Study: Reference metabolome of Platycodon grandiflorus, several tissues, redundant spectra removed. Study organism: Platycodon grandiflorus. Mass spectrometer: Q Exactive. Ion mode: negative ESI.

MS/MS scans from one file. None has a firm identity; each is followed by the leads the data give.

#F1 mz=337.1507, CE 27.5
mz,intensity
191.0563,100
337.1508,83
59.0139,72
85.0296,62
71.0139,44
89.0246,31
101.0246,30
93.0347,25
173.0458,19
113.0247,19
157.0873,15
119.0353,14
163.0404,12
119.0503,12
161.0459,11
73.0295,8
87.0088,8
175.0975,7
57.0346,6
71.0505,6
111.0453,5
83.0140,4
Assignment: Ion formula probably C14H25O9-. Confidence 0.89.
Peaks:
  m/z 337.1508 C14H25O9- precursor
  m/z 191.0563 C7H11O6-
  m/z 175.0975 C8H15O4-
  m/z 173.0458 C7H9O5-
  m/z 163.0404 C9H7O3-
  m/z 161.0459 C6H9O5-
  m/z 157.0873 C8H13O3-
  m/z 119.0503 C8H7O-
  m/z 119.0353 C4H7O4-
  m/z 113.0247 C5H5O3-
  m/z 111.0453 C6H7O2-
  m/z 101.0246 C4H5O3-
  m/z 93.0347 C6H5O-
  m/z 89.0246 C3H5O3-
  m/z 87.0088 C3H3O3-
  m/z 85.0296 C4H5O2-
  m/z 83.0140 C4H3O2-
  m/z 73.0295 C3H5O2-
  m/z 71.0505 C4H7O-
  m/z 71.0139 C3H3O2-
  m/z 59.0139 C2H3O2-
  m/z 57.0346 C3H5O-

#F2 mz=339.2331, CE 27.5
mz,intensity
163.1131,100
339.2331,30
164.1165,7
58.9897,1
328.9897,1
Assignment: [M-H]- of C23H32O2; probably 2,2`-Methylenebis(6-tert-butyl-p-cresol), Cc1cc(Cc2cc(C)cc(C(C)(C)C)c2O)c(O)c(C(C)(C)C)c1 or a near isomer. Class: Benzene and substituted derivatives. Confidence 0.80.
Candidates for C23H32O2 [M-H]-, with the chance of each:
  0.48 2,2`-Methylenebis(6-tert-butyl-p-cresol), Cc1cc(Cc2cc(C)cc(C(C)(C)C)c2O)c(O)c(C(C)(C)C)c1
  0.04 2-[(2-hydroxy-5-pentylphenyl)methyl]-4-pentylphenol, CCCCCc1ccc(O)c(Cc2cc(CCCCC)ccc2O)c1
  0.03 Cc1cc(O)c(C(C)(C)C)cc1Cc1cc(C(C)(C)C)c(O)cc1C
  0.45 none of these
Peaks:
  m/z 339.2331 C23H31O2- precursor
  m/z 163.1131 C11H15O-

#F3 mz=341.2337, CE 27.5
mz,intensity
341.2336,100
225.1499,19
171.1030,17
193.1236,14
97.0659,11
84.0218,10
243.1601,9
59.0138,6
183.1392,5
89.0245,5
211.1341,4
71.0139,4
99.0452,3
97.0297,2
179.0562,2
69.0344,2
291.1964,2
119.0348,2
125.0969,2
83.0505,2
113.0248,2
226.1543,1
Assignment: A weak lead: FA 18:2;O3 methyl ester, C19H34O5, [M-H]-. Confidence 0.57.
Peaks:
  m/z 341.2336 C19H33O5- precursor
  m/z 291.1964 C18H27O3- (loss of CH6O2)
  m/z 243.1601 C13H23O4- (loss of C6H10O)
  m/z 225.1499 C13H21O3-
  m/z 211.1341 C12H19O3-
  m/z 193.1236 C12H17O2-
  m/z 183.1392 C11H19O2-
  m/z 171.1030 C9H15O3-
  m/z 125.0969 C8H13O-
  m/z 119.0348 C4H7O4-
  m/z 113.0248 C5H5O3-
  m/z 99.0452 C5H7O2-
  m/z 97.0659 C6H9O-
  m/z 97.0297 C5H5O2-
  m/z 89.0245 C3H5O3-
  m/z 83.0505 C5H7O-
  m/z 71.0139 C3H3O2-
  m/z 69.0344 C4H5O-
  m/z 59.0138 C2H3O2-

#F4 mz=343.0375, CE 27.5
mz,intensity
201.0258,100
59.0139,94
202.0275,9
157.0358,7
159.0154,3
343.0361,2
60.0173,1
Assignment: Fragments with one fitting formula: 59.0139 C2H3O2-. Formula candidates: C10H16ClN2O7S- (score 0.12, explains 96%).

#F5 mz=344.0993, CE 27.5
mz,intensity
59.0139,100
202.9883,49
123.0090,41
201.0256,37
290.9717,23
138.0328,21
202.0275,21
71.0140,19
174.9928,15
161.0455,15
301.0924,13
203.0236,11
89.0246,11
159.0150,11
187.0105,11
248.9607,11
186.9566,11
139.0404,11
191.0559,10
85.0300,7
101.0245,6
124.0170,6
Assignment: Ion formula probably C14H18NO9-. Confidence 0.57.
Peaks:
  m/z 202.0275 C11H6O4-•
  m/z 201.0256 C4H9O9-
  m/z 191.0559 C7H11O6-
  m/z 187.0105 C3H7O9-
  m/z 161.0455 C6H9O5-
  m/z 159.0150 C2H7O8-
  m/z 139.0404 C7H7O3-
  m/z 138.0328 C7H6O3-•
  m/z 101.0245 C4H5O3-
  m/z 89.0246 C3H5O3-
  m/z 85.0300 C4H5O2-
  m/z 71.0140 C3H3O2-
  m/z 59.0139 C2H3O2-

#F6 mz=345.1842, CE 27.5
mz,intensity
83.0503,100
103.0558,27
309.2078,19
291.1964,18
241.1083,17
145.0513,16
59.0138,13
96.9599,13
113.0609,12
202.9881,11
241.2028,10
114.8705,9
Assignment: Ion formula probably C18H30ClO4-. Confidence 0.84.
Candidates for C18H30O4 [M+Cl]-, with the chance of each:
  0.15 Dicyclohexyl adipate, O=C(CCCCC(=O)OC1CCCCC1)OC1CCCCC1
  0.04 3-hexyl-4-hydroxy-6-(7-hydroxyheptyl)pyran-2-one, CCCCCCc1c(O)cc(CCCCCCCO)oc1=O
  0.81 none of these
Peaks:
  m/z 309.2078 C18H29O4- (loss of HCl)
  m/z 291.1964 C18H27O3- (loss of H3ClO)
  m/z 145.0513 C6H9O4-
  m/z 113.0609 C6H9O2-
  m/z 103.0558 C8H7-
  m/z 83.0503 C5H7O-
  m/z 59.0138 C2H3O2-

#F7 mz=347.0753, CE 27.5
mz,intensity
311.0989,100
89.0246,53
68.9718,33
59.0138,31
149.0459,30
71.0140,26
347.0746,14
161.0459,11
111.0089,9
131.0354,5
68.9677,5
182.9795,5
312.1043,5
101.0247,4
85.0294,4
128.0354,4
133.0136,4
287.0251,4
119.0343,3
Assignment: Ion formula probably C11H20ClO10-. Confidence 0.79.
Peaks:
  m/z 347.0746 C11H20ClO10- precursor
  m/z 311.0989 C11H19O10- (loss of HCl)
  m/z 182.9795 C3H3O9-
  m/z 161.0459 C6H9O5-
  m/z 149.0459 C5H9O5-
  m/z 131.0354 C5H7O4-
  m/z 111.0089 C5H3O3-
  m/z 101.0247 C4H5O3-
  m/z 89.0246 C3H5O3-
  m/z 85.0294 C4H5O2-
  m/z 71.0140 C3H3O2-
  m/z 59.0138 C2H3O2-

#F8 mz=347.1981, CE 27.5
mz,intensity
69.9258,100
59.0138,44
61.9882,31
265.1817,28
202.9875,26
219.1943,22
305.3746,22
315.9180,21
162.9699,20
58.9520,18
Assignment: Ion formula probably C19H27N2O4-. Much of the strong signal is not assigned to this ion.

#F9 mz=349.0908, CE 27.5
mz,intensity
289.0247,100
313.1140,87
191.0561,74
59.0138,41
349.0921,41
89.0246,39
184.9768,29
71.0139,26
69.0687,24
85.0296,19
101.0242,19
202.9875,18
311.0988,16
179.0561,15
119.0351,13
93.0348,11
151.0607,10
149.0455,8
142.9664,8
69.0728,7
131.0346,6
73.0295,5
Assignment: Ion formula probably C11H22ClO10-. Confidence 0.57.
Candidates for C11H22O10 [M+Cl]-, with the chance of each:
  0.21 OCC(O)C(O)C(O)COC1OC(CO)C(O)C(O)C1O
  0.11 4-O-(beta-Glucopyranosyl)-ribitol, OCC(O)C(O)C(CO)OC1OC(CO)C(O)C(O)C1O
  0.05 OCC(O)C(O)C(CO)OC1OC(C(O)CO)C(O)C1O
  0.04 OCC(O)C(OC1OC(C(O)CO)C(O)C1O)C(O)CO
  0.59 none of these
Peaks:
  m/z 349.0921 C11H22ClO10- precursor
  m/z 313.1140 C11H21O10- (loss of HCl)
  m/z 191.0561 C7H11O6-
  m/z 179.0561 C6H11O6-
  m/z 151.0607 C5H11O5-
  m/z 149.0455 C5H9O5-
  m/z 131.0346 C5H7O4-
  m/z 119.0351 C4H7O4-
  m/z 101.0242 C4H5O3-
  m/z 93.0348 C6H5O-
  m/z 89.0246 C3H5O3-
  m/z 85.0296 C4H5O2-
  m/z 73.0295 C3H5O2-
  m/z 71.0139 C3H3O2-
  m/z 59.0138 C2H3O2-

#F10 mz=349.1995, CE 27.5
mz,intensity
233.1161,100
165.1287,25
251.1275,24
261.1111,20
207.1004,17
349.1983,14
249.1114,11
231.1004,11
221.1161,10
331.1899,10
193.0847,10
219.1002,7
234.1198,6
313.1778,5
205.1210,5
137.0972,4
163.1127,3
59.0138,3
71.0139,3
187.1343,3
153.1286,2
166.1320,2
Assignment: Precursor loses H2O to 331.1899. Fragments with one fitting formula: 165.1287 C11H17O-.

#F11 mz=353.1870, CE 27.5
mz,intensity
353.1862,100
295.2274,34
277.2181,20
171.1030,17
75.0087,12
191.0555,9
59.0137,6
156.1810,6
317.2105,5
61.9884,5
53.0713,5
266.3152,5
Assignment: Precursor loses HCl to 317.2105. Fragments with one fitting formula: 171.1030 C9H15O3-, 75.0087 C2H3O3-, 59.0137 C2H3O2-.

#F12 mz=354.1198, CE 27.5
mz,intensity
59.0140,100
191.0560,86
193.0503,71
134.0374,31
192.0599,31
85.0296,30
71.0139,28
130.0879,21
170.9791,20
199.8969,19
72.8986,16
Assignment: Ion formula probably C16H20NO8-. Confidence 0.81.
Peaks:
  m/z 193.0503 C10H9O4-
  m/z 191.0560 C7H11O6-
  m/z 134.0374 C8H6O2-•
  m/z 130.0879 C6H12NO2-
  m/z 85.0296 C4H5O2-
  m/z 71.0139 C3H3O2-
  m/z 59.0140 C2H3O2-

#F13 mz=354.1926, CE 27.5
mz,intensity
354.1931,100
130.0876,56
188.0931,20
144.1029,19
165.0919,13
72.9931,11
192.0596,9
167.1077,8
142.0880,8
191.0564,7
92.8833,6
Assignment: Ion formula probably C18H28NO6-. Confidence 0.79.
Peaks:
  m/z 354.1931 C18H28NO6- precursor
  m/z 191.0564 C7H11O6-
  m/z 188.0931 C8H14NO4-
  m/z 167.1077 C10H15O2-
  m/z 165.0919 C10H13O2-
  m/z 144.1029 C7H14NO2-
  m/z 142.0880 C7H12NO2-
  m/z 130.0876 C6H12NO2-
  m/z 72.9931 C2HO3-

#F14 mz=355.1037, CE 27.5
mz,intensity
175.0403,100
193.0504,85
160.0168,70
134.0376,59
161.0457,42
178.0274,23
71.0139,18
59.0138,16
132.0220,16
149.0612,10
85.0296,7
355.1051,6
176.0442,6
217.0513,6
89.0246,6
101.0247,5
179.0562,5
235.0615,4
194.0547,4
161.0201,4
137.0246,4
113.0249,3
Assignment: Ion formula probably C16H19O9-. This spectrum alone may not be enough to confirm it. Confidence 0.72.
Peaks:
  m/z 355.1051 C16H19O9- precursor
  m/z 235.0615 C12H11O5-
  m/z 217.0513 C12H9O4-
  m/z 193.0504 C10H9O4-
  m/z 179.0562 C6H11O6-
  m/z 178.0274 C9H6O4-•
  m/z 175.0403 C10H7O3-
  m/z 161.0457 C6H9O5-
  m/z 149.0612 C9H9O2-
  m/z 134.0376 C8H6O2-•
  m/z 101.0247 C4H5O3-
  m/z 89.0246 C3H5O3-
  m/z 85.0296 C4H5O2-
  m/z 71.0139 C3H3O2-
  m/z 59.0138 C2H3O2-

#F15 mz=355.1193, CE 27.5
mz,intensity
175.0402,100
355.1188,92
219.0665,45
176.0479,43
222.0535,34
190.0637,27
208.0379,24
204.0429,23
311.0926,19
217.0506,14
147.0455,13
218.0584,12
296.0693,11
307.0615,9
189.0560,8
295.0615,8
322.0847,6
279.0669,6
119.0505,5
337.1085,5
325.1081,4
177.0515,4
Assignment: Tentatively Balanophonin, COc1cc(C2Oc3c(OC)cc(C=CC=O)cc3C2CO)ccc1O or a related isomer (C20H20O6, [M-H]-). Confidence 0.51.
Candidates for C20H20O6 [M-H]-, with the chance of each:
  0.20 Balanophonin, COc1cc(C2Oc3c(OC)cc(C=CC=O)cc3C2CO)ccc1O
  0.07 Melianoninol, COc1ccc2c(c1)C(CO)C(c1cc(O)c(C=CC=O)cc1OC)O2
  0.04 COc1cc(O)cc(C2Oc3c(OC)cc(C=CC=O)cc3C2CO)c1
  0.04 COc1cc(C2Oc3c(OC)ccc(C=CC=O)c3C2CO)ccc1O
  0.65 none of these
Peaks:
  m/z 355.1188 C20H19O6- precursor
  m/z 337.1085 C20H17O5- (loss of H2O)
  m/z 325.1081 C19H17O5- (loss of CH2O)
  m/z 311.0926 C18H15O5- (loss of C2H4O)
  m/z 307.0615 C18H11O5- (loss of C2H8O)
  m/z 296.0693 C17H12O5-•
  m/z 295.0615 C17H11O5- (loss of C3H8O)
  m/z 279.0669 C17H11O4- (loss of C3H8O2)
  m/z 222.0535 C11H10O5-•
  m/z 219.0665 C12H11O4-
  m/z 218.0584 C12H10O4-•
  m/z 217.0506 C12H9O4-
  m/z 208.0379 C10H8O5-•
  m/z 204.0429 C11H8O4-•
  m/z 190.0637 C11H10O3-•
  m/z 189.0560 C11H9O3-
  m/z 176.0479 C10H8O3-•
  m/z 175.0402 C10H7O3-
  m/z 147.0455 C9H7O2-
  m/z 119.0505 C8H7O-

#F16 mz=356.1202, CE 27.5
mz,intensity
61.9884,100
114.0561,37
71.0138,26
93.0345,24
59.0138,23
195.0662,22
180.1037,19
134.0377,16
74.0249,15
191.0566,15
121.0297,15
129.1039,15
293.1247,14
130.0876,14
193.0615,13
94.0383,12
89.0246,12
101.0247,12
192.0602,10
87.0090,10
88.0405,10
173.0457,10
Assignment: Ion formula probably C12H22NO11-. Confidence 0.59.
Peaks:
  m/z 195.0662 C10H11O4-
  m/z 191.0566 C7H11O6-
  m/z 180.1037 C10H14NO2-
  m/z 173.0457 C7H9O5-
  m/z 134.0377 C8H6O2-•
  m/z 130.0876 C6H12NO2-
  m/z 121.0297 C7H5O2-
  m/z 114.0561 C5H8NO2-
  m/z 101.0247 C4H5O3-
  m/z 93.0345 C6H5O-
  m/z 89.0246 C3H5O3-
  m/z 88.0405 C3H6NO2-
  m/z 87.0090 C3H3O3-
  m/z 74.0249 C2H4NO2-
  m/z 71.0138 C3H3O2-
  m/z 59.0138 C2H3O2-

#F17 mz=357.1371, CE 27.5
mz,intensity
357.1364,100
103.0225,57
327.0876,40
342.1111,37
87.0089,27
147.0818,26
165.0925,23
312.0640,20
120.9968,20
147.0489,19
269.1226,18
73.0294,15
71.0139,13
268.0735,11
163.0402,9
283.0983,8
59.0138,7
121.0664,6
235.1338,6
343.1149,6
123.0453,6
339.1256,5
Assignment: Ion formula probably C20H21O6-. Confidence 0.72.
Peaks:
  m/z 357.1364 C20H21O6- precursor
  m/z 342.1111 C19H18O6-•
  m/z 339.1256 C20H19O5- (loss of H2O)
  m/z 327.0876 C18H15O6- (loss of C2H6)
  m/z 283.0983 C17H15O4- (loss of C3H6O2)
  m/z 165.0925 C10H13O2-
  m/z 163.0402 C9H7O3-
  m/z 147.0818 C10H11O-
  m/z 123.0453 C7H7O2-
  m/z 121.0664 C8H9O-
  m/z 87.0089 C3H3O3-
  m/z 73.0294 C3H5O2-
  m/z 71.0139 C3H3O2-
  m/z 59.0138 C2H3O2-

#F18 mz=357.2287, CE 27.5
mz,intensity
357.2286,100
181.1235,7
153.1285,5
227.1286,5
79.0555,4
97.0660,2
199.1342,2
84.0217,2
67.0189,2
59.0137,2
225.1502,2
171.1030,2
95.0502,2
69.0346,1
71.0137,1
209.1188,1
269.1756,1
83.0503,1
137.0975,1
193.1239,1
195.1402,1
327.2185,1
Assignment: C19H33O6-; most likely C19H34O6 as [M-H]-. No structure assigned. Confidence 0.71.
Peaks:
  m/z 357.2286 C19H33O6- precursor
  m/z 327.2185 C18H31O5- (loss of CH2O)
  m/z 269.1756 C15H25O4- (loss of C4H8O2)
  m/z 227.1286 C12H19O4-
  m/z 225.1502 C13H21O3-
  m/z 209.1188 C12H17O3-
  m/z 199.1342 C11H19O3-
  m/z 195.1402 C12H19O2-
  m/z 193.1239 C12H17O2-
  m/z 181.1235 C11H17O2-
  m/z 171.1030 C9H15O3-
  m/z 153.1285 C10H17O-
  m/z 137.0975 C9H13O-
  m/z 97.0660 C6H9O-
  m/z 95.0502 C6H7O-
  m/z 83.0503 C5H7O-
  m/z 79.0555 C6H7-
  m/z 71.0137 C3H3O2-
  m/z 69.0346 C4H5O-
  m/z 67.0189 C4H3O-
  m/z 59.0137 C2H3O2-

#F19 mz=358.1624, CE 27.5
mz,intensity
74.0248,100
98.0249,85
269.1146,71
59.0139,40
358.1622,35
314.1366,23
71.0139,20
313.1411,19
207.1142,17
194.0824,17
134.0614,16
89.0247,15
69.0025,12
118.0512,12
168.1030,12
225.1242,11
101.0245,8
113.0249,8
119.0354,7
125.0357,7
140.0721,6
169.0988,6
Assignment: C15H24N3O7-; most likely C15H25N3O7 as [M-H]-. No structure assigned. Confidence 0.70.
Peaks:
  m/z 358.1622 C15H24N3O7- precursor
  m/z 314.1366 C13H20N3O6- (loss of C2H4O)
  m/z 313.1411 C14H21N2O6- (loss of CH3NO)
  m/z 269.1146 C12H17N2O5- (loss of C3H7NO2)
  m/z 225.1242 C11H17N2O3-
  m/z 207.1142 C11H15N2O2-
  m/z 194.0824 C10H12NO3-
  m/z 169.0988 C8H13N2O2-
  m/z 168.1030 C9H14NO2-
  m/z 140.0721 C7H10NO2-
  m/z 134.0614 C8H8NO-
  m/z 125.0357 C5H5N2O2-
  m/z 119.0354 C4H7O4-
  m/z 118.0512 C4H8NO3-
  m/z 113.0249 C5H5O3-
  m/z 101.0245 C4H5O3-
  m/z 98.0249 C4H4NO2-
  m/z 89.0247 C3H5O3-
  m/z 74.0248 C2H4NO2-
  m/z 71.0139 C3H3O2-
  m/z 59.0139 C2H3O2-

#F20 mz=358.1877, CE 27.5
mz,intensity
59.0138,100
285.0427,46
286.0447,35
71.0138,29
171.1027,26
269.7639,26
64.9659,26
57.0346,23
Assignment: Fragments with one fitting formula: 171.1027 C9H15O3-, 71.0138 C3H3O2-, 59.0138 C2H3O2-, 57.0346 C3H5O-.

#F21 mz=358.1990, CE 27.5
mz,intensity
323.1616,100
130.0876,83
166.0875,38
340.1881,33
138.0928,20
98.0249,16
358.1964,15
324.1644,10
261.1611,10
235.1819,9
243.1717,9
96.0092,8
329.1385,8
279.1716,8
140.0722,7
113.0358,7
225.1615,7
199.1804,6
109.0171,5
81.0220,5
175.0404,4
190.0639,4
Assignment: Tentatively Asp-Ile-Leu, CCC(C)C(NC(=O)C(N)CC(=O)O)C(=O)NC(CC(C)C)C(=O)O or a related isomer (C16H29N3O6, [M-H]-). Class: Polypeptides. Confidence 0.50.
Candidates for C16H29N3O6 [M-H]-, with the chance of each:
  0.08 Asp-Ile-Leu, CCC(C)C(NC(=O)C(N)CC(=O)O)C(=O)NC(CC(C)C)C(=O)O
  0.06 Asp-Ile-Ile, CCC(C)C(NC(=O)C(NC(=O)C(N)CC(=O)O)C(C)CC)C(=O)O
  0.06 Asp-Leu-Ile, CCC(C)C(NC(=O)C(CC(C)C)NC(=O)C(N)CC(=O)O)C(=O)O
  0.80 none of these
Peaks:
  m/z 358.1964 C16H28N3O6- precursor
  m/z 340.1881 C16H26N3O5- (loss of H2O)
  m/z 323.1616 C16H23N2O5- (loss of H2O + NH3)
  m/z 279.1716 C15H23N2O3- (loss of CH5NO3)
  m/z 261.1611 C15H21N2O2- (loss of CH7NO4)
  m/z 243.1717 C12H23N2O3-
  m/z 235.1819 C14H23N2O-
  m/z 225.1615 C12H21N2O2-
  m/z 175.0404 C10H7O3-
  m/z 166.0875 C9H12NO2-
  m/z 140.0722 C7H10NO2-
  m/z 138.0928 C8H12NO-
  m/z 130.0876 C6H12NO2-
  m/z 113.0358 C4H5N2O2-
  m/z 98.0249 C4H4NO2-
  m/z 96.0092 C4H2NO2-

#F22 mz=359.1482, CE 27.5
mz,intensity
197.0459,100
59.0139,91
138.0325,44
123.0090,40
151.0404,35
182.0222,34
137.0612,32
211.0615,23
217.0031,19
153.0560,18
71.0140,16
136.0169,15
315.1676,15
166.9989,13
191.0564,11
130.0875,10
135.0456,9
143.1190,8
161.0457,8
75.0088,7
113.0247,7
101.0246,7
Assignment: Fragments with one fitting formula: 161.0457 C6H9O5-, 153.0560 C8H9O3-, 143.1190 C7H15N2O-, 137.0612 C8H9O2-, 130.0875 C6H12NO2-, 113.0247 C5H5O3-, 101.0246 C4H5O3-, 75.0088 C2H3O3-, 71.0140 C3H3O2-, 59.0139 C2H3O2-. Formula candidates: C13H28O9P- (score 0.40, explains 89%).
